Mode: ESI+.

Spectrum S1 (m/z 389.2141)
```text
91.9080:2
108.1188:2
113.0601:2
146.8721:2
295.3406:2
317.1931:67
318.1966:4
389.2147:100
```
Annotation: Candidate ion formulas, none certain: C23H33O3S+ 0.69. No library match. Elutes at 3.6 min.

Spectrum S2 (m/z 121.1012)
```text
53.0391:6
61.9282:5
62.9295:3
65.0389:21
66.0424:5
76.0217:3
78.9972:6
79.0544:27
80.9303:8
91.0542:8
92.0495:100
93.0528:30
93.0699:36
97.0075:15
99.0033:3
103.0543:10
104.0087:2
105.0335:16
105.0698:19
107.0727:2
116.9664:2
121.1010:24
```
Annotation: Ion formula C9H13+; adduct and structure open. This scan alone may not settle the call. Elutes at 3.6 min.

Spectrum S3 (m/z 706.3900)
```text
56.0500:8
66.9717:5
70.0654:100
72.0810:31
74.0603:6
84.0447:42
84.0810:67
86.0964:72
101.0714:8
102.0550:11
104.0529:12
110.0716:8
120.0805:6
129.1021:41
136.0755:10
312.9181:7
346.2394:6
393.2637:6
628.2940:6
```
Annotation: Small ions: 120.0805 C8H10N+, 102.0550 C4H8NO2+, 101.0714 C4H9N2O+, 86.0964 C5H12N+, 84.0810 C5H10N+, 84.0447 C4H6NO+, 74.0603 C3H8NO+, 72.0810 C4H10N+, 70.0654 C4H8N+, 56.0500 C3H6N+. Often a marker: 86.0964 (leucine or isoleucine immonium), 84.0810 (lysine or pipecolate immonium), 84.0447 (glutamate or glutamine fragment); isomers are possible. Formula: undetermined. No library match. Elutes at 3.6 min.

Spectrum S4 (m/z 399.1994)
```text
60.0812:4
85.0288:6 (C4H5O2+)
95.0856:6 (C7H11+)
121.1010:4 (C9H13+)
152.1395:4
157.9463:3
161.1324:7 (C12H17+)
185.0418:5 (C6H10NaO5+)
237.1461:52 (C12H22NaO3+ loss of C6H10O5)
399.1992:100 (C18H32NaO8+ (precursor))
```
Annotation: Best ion formula, uncertain: C18H32NaO8+. Elutes at 3.6 min.

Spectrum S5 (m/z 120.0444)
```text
65.0389:16 (C5H5+ loss of C2HNO)
92.0495:94 (C6H6N+ loss of CO)
93.0528:3
110.0601:2
120.0444:100 (C7H6NO+ (precursor))
```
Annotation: [M+H-H2O]+ of C7H7NO2, probably 2-Aminobenzoic acid, Nc1ccccc1C(=O)O. Elutes at 3.8 min.
Candidates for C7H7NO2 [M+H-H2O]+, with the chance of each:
  2-Aminobenzoic acid, Nc1ccccc1C(=O)O: 0.74
  not listed: 0.26

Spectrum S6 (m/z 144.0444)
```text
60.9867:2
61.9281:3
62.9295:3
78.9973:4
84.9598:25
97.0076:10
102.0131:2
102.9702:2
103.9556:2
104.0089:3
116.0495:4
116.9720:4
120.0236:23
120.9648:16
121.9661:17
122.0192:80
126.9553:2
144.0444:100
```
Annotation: Best ion formula, uncertain: C9H6NO+. This spectrum alone may not be enough to confirm it. Much of the strong signal is not assigned to this ion. Elutes at 3.8 min.

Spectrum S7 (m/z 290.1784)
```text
76.0218:12
77.0058:99 (C2H5OS+)
81.0700:5 (C6H9+)
94.0322:100
123.1165:5 (C9H15+ loss of C5H13NO3S)
128.9409:2
162.7963:2
244.2759:2
290.1783:9 (C14H28NO3S+ (precursor))
```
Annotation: Best ion formula, uncertain: C14H28NO3S+. This spectrum alone may not be enough to confirm it. Elutes at 3.8 min.

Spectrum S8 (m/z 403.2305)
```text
92.8778:2
331.2086:86 (C15H32NaO6+ loss of C3H4O2)
332.2124:5
403.2304:100 (C18H36NaO8+ (precursor))
```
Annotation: Best ion formula, uncertain: C18H36NaO8+. Elutes at 3.8 min.

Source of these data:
Sample origin: Mus musculus
Instrument: Q Exactive
Method: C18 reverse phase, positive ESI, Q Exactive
Material: kidney
Extract: methanol-water (1:1)
Sex: female
Title: ABX 3D Mouse Plates 17-21
